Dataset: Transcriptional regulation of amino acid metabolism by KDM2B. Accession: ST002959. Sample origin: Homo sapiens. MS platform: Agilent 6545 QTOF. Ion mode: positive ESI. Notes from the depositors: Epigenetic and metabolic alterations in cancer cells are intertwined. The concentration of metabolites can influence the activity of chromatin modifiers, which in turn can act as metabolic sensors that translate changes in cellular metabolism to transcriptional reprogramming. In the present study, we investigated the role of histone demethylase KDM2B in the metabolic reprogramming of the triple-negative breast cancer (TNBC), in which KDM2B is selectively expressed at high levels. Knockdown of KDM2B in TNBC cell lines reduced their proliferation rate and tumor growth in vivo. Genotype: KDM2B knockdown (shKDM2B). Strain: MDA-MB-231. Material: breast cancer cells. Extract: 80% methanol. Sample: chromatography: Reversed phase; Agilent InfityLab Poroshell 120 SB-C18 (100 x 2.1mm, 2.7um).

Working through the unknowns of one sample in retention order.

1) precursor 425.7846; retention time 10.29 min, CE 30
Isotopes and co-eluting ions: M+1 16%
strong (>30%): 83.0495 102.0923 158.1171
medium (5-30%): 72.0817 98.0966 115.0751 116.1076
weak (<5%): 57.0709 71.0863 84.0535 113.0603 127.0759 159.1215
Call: By mass alone: 116.1076 C6H14NO+, 98.0966 C6H12N+, 83.0495 C5H7O+.

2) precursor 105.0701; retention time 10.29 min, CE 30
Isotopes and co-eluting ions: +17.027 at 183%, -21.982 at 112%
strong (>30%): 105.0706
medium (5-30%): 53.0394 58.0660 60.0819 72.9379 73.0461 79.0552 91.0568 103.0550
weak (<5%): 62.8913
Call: Fragments: 79.0552 C6H7+, 53.0394 C4H5+. Ion formula probably C8H9+.

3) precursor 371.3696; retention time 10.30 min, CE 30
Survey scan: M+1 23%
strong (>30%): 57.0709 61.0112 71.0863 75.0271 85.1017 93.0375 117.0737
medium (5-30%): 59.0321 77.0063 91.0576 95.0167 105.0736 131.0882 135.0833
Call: By mass alone: 85.1017 C6H13+, 71.0863 C5H11+.
